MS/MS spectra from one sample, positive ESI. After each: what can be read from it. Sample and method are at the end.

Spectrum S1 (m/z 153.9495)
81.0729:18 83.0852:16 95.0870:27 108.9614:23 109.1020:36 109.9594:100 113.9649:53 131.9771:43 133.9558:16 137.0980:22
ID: Neutral losses: CO2 to 109.9594. Observed at 5.4 min.

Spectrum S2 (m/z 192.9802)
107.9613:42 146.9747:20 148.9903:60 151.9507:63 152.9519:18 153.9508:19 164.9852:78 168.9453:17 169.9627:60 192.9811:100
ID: Reads as inorganic or metal-containing ion. Confidence 0.80. Observed at 5.4 min.

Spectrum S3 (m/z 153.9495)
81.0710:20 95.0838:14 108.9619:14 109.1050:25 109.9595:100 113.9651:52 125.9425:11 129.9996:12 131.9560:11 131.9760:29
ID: Neutral losses: CO2 to 109.9595. Observed at 5.4 min.

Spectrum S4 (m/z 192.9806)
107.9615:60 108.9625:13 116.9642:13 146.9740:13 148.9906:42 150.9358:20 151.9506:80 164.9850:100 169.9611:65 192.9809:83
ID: Reads as inorganic or metal-containing ion. Confidence 0.80. Observed at 5.5 min.

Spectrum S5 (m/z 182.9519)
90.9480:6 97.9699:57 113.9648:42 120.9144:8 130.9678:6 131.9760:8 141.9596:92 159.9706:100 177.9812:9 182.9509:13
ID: Reads as inorganic or metal-containing ion. Confidence 0.80. Observed at 5.5 min.

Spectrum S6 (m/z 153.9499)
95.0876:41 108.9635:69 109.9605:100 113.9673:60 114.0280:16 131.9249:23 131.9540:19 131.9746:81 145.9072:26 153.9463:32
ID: Neutral losses: CO2 to 109.9605. Observed at 5.5 min.

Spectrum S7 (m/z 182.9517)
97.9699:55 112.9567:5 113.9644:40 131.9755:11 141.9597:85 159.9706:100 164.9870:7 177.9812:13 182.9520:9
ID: Reads as inorganic or metal-containing ion. Confidence 0.80. Observed at 5.5 min.

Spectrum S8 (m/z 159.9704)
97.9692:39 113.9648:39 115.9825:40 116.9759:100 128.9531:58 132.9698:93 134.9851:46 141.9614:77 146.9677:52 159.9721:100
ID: Reads as inorganic or metal-containing ion. Confidence 0.65. Observed at 5.5 min.

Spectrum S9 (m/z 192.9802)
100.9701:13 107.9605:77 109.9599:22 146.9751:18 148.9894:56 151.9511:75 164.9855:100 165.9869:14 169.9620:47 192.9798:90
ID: Reads as inorganic or metal-containing ion. Confidence 0.80. Observed at 5.5 min.

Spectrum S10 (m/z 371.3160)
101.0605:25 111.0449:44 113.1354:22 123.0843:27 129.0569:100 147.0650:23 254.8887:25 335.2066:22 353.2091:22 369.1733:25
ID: Fragment formulas: 111.0449 C6H7O2+, 101.0605 C5H9O2+. Ion formula probably C22H43O4+. Some main peaks are unassigned, so the spectrum may be mixed. Observed at 5.5 min.

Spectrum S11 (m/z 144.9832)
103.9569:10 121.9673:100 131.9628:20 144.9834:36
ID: Likely chromium adduct ion: CrC2H7NO3+. This scan alone may not settle the call. Confidence 0.79. Observed at 5.5 min.

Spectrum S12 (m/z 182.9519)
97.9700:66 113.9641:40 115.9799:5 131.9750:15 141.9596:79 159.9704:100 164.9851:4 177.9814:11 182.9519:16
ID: Reads as inorganic or metal-containing ion. Confidence 0.80. Observed at 5.5 min.

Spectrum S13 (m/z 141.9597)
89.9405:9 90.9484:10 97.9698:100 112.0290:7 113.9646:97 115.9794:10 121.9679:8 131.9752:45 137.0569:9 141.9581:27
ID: Reads as inorganic or metal-containing ion. Confidence 0.80. Observed at 5.6 min.

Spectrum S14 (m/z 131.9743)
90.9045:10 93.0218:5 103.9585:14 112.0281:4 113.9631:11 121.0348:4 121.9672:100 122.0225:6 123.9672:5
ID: Reads as inorganic or metal-containing ion. Confidence 0.80. Observed at 5.6 min.

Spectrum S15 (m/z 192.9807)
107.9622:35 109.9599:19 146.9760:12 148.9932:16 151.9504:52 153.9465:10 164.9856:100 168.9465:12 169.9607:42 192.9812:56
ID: Reads as inorganic or metal-containing ion. Confidence 0.80. Observed at 5.6 min.

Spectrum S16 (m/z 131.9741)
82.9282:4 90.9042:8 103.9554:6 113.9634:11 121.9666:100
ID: Reads as inorganic or metal-containing ion. Confidence 0.80. Observed at 5.6 min.

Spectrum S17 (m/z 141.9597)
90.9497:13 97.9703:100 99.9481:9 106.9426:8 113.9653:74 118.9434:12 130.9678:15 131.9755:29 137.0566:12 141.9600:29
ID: Reads as inorganic or metal-containing ion. Confidence 0.80. Observed at 5.6 min.

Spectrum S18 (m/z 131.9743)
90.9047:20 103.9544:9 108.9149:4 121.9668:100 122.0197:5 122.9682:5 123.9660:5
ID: Reads as inorganic or metal-containing ion. Confidence 0.80. Observed at 5.6 min.

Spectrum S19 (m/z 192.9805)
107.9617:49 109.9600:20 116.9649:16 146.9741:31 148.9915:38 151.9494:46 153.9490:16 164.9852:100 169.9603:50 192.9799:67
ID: Reads as inorganic or metal-containing ion. Confidence 0.80. Observed at 5.6 min.

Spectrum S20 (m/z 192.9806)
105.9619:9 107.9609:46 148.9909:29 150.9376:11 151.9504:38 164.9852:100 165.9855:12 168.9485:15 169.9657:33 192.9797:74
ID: Reads as inorganic or metal-containing ion. Confidence 0.80. Observed at 5.6 min.

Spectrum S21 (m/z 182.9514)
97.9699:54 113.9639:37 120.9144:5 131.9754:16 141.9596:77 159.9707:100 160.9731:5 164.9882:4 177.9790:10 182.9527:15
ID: Reads as inorganic or metal-containing ion. Confidence 0.80. Observed at 5.6 min.

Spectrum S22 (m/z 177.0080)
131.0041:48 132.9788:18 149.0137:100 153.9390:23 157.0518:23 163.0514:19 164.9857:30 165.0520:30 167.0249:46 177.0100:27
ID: Neutral losses: CO to 149.0137, CH2O2 to 131.0041. Observed at 5.6 min.

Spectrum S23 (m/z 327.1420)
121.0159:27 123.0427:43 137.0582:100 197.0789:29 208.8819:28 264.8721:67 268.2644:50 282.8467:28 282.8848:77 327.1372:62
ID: Unknown. Observed at 5.6 min.

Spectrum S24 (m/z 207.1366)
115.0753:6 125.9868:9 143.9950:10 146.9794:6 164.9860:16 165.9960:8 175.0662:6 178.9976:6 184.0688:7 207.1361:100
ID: Not annotated. Observed at 5.7 min.

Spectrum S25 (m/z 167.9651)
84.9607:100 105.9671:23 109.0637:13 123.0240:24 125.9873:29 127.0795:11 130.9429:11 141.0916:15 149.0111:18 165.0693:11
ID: No confident match or formula. Observed at 5.7 min.

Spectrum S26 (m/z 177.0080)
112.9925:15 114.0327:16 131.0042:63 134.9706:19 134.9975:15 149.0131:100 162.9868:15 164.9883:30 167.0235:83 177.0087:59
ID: Neutral losses: CO to 149.0131, C2H2O to 134.9975, CH2O2 to 131.0042, CH2O2 + H2O to 112.9925. Observed at 5.7 min.

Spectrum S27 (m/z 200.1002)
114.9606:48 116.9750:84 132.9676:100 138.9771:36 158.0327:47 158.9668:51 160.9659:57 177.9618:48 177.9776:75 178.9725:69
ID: No annotation. Observed at 5.7 min.

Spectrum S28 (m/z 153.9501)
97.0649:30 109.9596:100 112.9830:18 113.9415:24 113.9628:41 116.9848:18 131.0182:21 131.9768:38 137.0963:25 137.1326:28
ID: Reads as inorganic or metal-containing ion. Confidence 0.65. Observed at 5.7 min.

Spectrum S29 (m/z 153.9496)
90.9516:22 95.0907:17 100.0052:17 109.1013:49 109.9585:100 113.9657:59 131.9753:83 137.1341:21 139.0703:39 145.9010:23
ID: Unknown. Observed at 5.7 min.

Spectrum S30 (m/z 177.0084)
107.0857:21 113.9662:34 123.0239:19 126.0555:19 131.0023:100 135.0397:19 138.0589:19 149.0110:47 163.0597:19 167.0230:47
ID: Unknown. Observed at 5.7 min.

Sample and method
Instrument: maXis 4G
Sample metadata: run type: blank
Project: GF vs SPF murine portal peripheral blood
Keywords: blood, mouse, bile acids, portal, peripheral, SPF
